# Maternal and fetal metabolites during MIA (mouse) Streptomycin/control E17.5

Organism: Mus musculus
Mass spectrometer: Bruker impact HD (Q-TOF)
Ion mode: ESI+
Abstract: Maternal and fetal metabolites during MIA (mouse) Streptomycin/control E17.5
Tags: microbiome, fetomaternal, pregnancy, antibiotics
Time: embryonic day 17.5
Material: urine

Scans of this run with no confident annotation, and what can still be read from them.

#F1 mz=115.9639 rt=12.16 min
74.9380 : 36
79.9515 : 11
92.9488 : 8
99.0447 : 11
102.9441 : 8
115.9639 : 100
Reads as inorganic or metal-containing ion. This scan alone may not settle the call. (p = 0.50)

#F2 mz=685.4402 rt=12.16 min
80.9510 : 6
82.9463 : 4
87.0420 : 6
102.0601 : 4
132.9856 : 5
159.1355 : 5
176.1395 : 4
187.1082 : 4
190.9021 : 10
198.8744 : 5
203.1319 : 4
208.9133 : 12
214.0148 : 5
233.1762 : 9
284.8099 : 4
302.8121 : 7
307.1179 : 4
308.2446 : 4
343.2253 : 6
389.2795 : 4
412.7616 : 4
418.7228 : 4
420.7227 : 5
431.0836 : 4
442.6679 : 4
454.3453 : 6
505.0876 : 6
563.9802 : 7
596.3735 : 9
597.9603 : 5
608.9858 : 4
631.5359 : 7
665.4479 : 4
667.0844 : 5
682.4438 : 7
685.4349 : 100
Best ion formula, uncertain: C42H63NaO4P+. This ion alone may not settle the call.

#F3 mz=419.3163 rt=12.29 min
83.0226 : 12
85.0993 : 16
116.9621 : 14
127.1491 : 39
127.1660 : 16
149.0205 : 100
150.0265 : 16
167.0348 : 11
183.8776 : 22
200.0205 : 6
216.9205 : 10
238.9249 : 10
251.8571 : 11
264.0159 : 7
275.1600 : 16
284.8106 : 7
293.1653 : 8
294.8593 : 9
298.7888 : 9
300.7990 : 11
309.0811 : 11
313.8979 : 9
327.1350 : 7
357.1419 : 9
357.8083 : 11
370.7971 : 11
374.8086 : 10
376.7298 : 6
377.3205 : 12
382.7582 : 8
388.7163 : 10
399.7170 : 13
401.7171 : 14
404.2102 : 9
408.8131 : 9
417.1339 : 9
Best ion formula, uncertain: C26H43O4+. Much of the strong signal is not assigned to this ion.

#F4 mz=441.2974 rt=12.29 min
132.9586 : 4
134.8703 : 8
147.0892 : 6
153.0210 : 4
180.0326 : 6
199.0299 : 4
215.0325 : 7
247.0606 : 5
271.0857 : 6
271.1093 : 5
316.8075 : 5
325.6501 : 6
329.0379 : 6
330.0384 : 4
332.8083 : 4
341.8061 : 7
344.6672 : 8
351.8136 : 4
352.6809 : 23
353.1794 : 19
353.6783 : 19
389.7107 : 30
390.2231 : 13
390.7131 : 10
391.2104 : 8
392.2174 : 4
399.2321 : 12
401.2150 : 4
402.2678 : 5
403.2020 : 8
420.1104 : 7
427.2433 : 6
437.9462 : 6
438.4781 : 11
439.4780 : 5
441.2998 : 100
The ion is C26H42NaO4+. This ion alone may not settle the call. Much of the strong signal is not assigned to this ion.

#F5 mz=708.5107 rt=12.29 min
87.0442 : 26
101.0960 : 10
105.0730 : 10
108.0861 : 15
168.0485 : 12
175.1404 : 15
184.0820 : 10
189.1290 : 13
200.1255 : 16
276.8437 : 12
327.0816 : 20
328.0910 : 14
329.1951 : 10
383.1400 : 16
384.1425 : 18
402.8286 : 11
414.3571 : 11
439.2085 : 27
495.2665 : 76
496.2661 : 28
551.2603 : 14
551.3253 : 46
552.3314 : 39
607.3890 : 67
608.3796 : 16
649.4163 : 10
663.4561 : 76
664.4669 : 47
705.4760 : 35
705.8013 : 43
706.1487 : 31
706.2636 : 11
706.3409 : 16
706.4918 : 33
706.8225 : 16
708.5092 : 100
Precursor loses C2H7N to 663.4561.

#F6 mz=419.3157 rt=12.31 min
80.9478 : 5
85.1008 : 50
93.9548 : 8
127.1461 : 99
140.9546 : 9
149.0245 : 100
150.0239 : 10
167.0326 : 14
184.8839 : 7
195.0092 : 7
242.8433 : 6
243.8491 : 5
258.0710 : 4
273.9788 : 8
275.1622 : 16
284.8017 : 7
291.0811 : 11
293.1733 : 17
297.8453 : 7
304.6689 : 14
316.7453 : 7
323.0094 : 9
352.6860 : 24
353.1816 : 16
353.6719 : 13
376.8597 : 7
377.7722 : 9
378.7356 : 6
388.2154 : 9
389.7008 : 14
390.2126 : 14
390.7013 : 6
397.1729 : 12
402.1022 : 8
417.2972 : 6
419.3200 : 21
Ion C26H43O4+, likely [M+H]+ of C26H42O4; structure open. Much of the strong signal is not assigned to this ion.

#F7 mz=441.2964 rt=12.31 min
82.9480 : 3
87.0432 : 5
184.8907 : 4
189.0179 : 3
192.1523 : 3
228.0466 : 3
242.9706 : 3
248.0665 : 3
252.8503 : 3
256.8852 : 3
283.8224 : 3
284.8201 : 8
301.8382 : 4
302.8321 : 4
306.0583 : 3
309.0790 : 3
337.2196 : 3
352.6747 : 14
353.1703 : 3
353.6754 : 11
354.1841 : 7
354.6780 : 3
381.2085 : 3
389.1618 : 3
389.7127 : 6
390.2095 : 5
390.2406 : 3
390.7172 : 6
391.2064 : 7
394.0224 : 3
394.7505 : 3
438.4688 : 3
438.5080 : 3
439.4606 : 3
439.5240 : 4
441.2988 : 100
The ion is C26H42NaO4+. This ion alone may not settle the call.

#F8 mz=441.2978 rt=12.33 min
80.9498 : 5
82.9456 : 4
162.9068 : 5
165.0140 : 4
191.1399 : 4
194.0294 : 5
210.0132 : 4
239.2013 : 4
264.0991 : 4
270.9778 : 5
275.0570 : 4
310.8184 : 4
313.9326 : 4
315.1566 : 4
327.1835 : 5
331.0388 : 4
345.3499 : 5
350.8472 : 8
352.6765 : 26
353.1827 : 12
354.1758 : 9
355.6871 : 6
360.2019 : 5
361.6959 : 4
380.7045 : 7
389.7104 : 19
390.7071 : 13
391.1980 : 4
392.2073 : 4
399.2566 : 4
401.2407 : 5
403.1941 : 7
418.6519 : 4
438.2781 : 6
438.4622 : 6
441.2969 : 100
The ion is C26H42NaO4+. This ion alone may not settle the call.

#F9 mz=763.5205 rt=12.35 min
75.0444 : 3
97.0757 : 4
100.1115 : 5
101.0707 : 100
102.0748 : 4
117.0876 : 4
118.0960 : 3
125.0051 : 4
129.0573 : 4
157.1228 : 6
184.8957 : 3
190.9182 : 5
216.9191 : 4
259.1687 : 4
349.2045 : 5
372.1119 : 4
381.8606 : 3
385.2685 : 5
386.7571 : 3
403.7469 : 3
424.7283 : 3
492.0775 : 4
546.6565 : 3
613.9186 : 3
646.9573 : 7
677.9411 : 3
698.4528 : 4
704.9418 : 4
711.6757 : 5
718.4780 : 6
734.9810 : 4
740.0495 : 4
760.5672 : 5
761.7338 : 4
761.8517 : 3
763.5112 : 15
No annotation.

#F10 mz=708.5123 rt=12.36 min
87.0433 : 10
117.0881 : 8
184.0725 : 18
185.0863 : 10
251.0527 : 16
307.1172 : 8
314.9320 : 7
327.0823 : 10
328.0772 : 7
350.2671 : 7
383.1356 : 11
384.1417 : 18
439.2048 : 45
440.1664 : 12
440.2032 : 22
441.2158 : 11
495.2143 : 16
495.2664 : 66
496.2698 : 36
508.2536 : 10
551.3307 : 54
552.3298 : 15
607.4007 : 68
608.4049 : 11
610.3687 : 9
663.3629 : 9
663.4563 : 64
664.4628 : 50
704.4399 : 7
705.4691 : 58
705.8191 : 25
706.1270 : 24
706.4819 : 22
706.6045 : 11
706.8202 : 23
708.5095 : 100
Precursor loses C2H7N to 663.4563.

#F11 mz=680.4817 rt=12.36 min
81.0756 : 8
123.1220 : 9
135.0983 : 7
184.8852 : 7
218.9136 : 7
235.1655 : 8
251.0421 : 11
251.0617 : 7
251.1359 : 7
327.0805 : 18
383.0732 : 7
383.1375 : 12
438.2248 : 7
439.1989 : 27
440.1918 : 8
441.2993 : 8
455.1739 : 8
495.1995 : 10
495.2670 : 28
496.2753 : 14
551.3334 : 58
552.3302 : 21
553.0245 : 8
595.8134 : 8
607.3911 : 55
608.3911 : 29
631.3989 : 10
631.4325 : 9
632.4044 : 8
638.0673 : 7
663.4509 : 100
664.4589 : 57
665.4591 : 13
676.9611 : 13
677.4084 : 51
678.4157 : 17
Best ion formula, uncertain: C42H67NO4P+. Likely class: Organic phosphoric acids and derivatives. (p = 0.57).
Peak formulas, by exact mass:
663.4509 C42H64O4P+
631.4325 C41H60O3P+
608.3911 C37H55NO4P+
607.3911 C38H56O4P+
551.3334 C34H48O4P+
495.2670 C30H40O4P+

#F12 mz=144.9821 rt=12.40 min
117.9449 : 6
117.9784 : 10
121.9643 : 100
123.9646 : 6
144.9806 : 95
Reads as inorganic or metal-containing ion. This scan alone may not settle the call. (p = 0.72)

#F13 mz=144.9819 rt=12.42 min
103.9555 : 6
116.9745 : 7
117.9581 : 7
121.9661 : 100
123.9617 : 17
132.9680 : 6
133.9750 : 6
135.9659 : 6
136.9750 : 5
Reads as inorganic or metal-containing ion. (p = 0.80)

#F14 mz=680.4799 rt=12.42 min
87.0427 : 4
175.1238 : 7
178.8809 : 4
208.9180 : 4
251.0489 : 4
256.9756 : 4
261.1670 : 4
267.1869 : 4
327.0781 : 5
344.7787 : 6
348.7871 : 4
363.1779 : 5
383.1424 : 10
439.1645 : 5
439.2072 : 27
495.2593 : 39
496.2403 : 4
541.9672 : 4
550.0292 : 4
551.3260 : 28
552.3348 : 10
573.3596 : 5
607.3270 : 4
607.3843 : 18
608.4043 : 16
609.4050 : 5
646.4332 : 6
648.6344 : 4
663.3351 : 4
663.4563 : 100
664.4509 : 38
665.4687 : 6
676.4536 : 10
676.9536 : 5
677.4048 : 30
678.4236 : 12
Best ion formula, uncertain: C42H67NO4P+. Likely class: Organic phosphoric acids and derivatives. (p = 0.60).
Peak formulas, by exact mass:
664.4509 C41H63NO4P+
663.4563 C42H64O4P+
551.3260 C34H48O4P+
439.2072 C26H32O4P+
383.1424 C22H24O4P+
363.1779 C27H23O+
327.0781 C18H16O4P+

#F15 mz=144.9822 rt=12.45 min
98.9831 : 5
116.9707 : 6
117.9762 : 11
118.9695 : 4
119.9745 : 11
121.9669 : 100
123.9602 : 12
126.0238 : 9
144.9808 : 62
Reads as inorganic or metal-containing ion. (p = 0.80)
